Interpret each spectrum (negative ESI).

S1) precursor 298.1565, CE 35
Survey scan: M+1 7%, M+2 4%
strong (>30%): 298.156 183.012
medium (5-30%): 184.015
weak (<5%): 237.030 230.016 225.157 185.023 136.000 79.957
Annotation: Ion C16H25O3S-, likely [M-H]- of C16H26O3S; structure open. Class: Benzene and substituted derivatives. What was isolated is the M+1 isotope of that ion. (p = 0.93). It comes off at 623 s.

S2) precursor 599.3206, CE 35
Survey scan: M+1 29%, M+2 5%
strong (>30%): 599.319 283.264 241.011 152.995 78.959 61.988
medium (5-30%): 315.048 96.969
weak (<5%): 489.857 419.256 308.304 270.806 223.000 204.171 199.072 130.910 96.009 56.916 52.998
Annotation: The ion is C27H52O12P-. Class: Glycerophospholipids. (p = 1.00). It comes off at 624 s.
Peak assignments: 599.319: C27H52O12P- (precursor) | 419.256: C21H40O6P- | 315.048: C9H16O10P- | 283.264: C18H35O2- | 241.011: C6H10O8P- | 152.995: C3H6O5P- | 96.969: H2O4P- | 78.959: O3P-

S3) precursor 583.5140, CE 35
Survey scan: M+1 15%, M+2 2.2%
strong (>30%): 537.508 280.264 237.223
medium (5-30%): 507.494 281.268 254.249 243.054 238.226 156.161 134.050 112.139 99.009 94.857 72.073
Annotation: The ion is C35H68NO5-. What was isolated is the M+1 isotope of that ion. It comes off at 624 s.

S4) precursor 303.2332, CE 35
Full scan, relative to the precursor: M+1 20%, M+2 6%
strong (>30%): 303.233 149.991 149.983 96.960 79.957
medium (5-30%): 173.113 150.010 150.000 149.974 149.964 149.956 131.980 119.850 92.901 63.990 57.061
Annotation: Best ion formula, uncertain: C20H31O2-. This scan alone may not settle the call. Much of the strong signal is not assigned to this ion. It comes off at 624 s.

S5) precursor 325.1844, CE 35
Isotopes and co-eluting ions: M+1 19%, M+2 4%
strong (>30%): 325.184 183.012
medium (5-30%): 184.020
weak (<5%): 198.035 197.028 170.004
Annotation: Tentatively 4-dodecan-6-ylbenzenesulfonic acid, CCCCCCC(CCCCC)c1ccc(S(=O)(=O)O)cc1 or a related isomer (C18H30O3S, [M-H]-). (p = 0.52). It comes off at 625 s.
Peak assignments: 325.184: C18H29O3S- (precursor) | 197.028: C9H9O3S- | 184.020: C8H8O3S-• | 183.012: C8H7O3S-
Candidates for C18H30O3S [M-H]-, with the chance of each: 4-dodecan-3-ylbenzenesulfonic acid, CCCCCCCCCC(CC)c1ccc(S(=O)(=O)O)cc1 (30%) | 4-dodecan-2-ylbenzenesulfonic acid, CCCCCCCCCCC(C)c1ccc(S(=O)(=O)O)cc1 (9%) | 4-dodecan-6-ylbenzenesulfonic acid, CCCCCCC(CCCCC)c1ccc(S(=O)(=O)O)cc1 (3%) | 4-(4,6,8-trimethylnonan-3-yl)benzenesulfonic acid, CCC(c1ccc(S(=O)(=O)O)cc1)C(C)CC(C)CC(C)C (3%) | none of these (55%)

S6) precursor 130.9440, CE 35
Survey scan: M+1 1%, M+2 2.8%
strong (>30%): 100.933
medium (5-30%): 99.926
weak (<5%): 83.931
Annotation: Reads as inorganic or metal-containing ion. (p = 0.80). It comes off at 625 s.

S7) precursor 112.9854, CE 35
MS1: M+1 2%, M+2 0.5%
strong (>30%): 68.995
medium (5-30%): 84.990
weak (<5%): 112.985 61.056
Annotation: Likely Trifluoroacetic acid, O=C(O)C(F)(F)F (C2HF3O2, [M-H]-). (p = 0.81). It comes off at 625 s.
Peak assignments: 112.985: C2F3O2- (precursor) | 84.990: CF3O- (loss of CO) | 68.995: CF3- (loss of CO2)
Candidates for C2HF3O2 [M-H]-, with the chance of each: Trifluoroacetic acid, O=C(O)C(F)(F)F (81%) | none of these (19%)

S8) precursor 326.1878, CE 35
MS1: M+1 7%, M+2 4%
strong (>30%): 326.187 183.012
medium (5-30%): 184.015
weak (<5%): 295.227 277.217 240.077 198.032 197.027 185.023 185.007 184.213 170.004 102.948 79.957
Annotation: Tentatively 4-dodecan-6-ylbenzenesulfonic acid, CCCCCCC(CCCCC)c1ccc(S(=O)(=O)O)cc1 or a related isomer (C18H30O3S, [M-H]-). Class: Benzene and substituted derivatives. What was isolated is the M+1 isotope of that ion. (p = 0.51). It comes off at 625 s.

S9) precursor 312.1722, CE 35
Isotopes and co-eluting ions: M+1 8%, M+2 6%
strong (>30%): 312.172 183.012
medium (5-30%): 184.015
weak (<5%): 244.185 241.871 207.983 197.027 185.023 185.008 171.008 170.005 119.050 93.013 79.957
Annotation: Ion C17H27O3S-, likely [M-H]- of C17H28O3S; structure open. What was isolated is the M+1 isotope of that ion. (p = 0.93). It comes off at 625 s.

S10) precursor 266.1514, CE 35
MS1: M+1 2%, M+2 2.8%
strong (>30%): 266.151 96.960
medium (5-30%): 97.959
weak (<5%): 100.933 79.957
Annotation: [M-H]- of C12H26O4S; probably Dodecyl sulfate, CCCCCCCCCCCCOS(=O)(=O)O or a near isomer. Class: Organic sulfuric acids and derivatives. What was isolated is the M+1 isotope of that ion. (p = 0.74). It comes off at 625 s.

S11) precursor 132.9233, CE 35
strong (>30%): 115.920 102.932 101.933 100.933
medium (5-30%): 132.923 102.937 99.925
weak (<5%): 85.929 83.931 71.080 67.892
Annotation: Reads as inorganic or metal-containing ion. (p = 0.80). It comes off at 626 s.

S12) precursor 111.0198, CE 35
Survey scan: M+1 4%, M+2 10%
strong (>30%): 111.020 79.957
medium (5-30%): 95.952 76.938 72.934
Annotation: Reads as inorganic or metal-containing ion. (p = 0.65). It comes off at 626 s.

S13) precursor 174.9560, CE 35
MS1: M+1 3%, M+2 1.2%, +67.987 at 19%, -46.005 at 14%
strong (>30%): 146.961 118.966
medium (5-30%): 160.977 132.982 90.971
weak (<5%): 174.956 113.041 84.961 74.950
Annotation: Likely calcium adduct ion: CaC3H3O6-. (p = 0.89). It comes off at 627 s.

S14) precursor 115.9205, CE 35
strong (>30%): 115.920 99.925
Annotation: Reads as inorganic or metal-containing ion. This scan alone may not settle the call. (p = 0.78). It comes off at 628 s.

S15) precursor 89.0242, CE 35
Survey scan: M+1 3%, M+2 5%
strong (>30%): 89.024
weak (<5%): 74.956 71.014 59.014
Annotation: Best ion formula, uncertain: C3H5O3-. (p = 0.59). It comes off at 628 s.
Peak assignments: 89.024: C3H5O3- (precursor) | 71.014: C3H3O2- (loss of H2O) | 59.014: C2H3O2- (loss of CH2O)
Candidates for C3H6O3 [M-H]-, with the chance of each: 2-(hydroxymethyl)oxiran-2-ol, OCC1(O)CO1 (13%) | Glyceraldehyde, O=CC(O)CO (4%) | none of these (83%)

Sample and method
Species: Homo sapiens
Acquired on: Thermo Fusion Tribrid Orbitrap
Study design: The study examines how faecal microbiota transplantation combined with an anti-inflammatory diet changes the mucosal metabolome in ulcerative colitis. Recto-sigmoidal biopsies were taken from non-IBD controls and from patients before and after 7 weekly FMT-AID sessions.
Run details: clinical group: ulcerative colitis; material: colon biopsy; treatment: before FMT-AID; factor: Pre-FMT; sample source: Biopsy
Dataset: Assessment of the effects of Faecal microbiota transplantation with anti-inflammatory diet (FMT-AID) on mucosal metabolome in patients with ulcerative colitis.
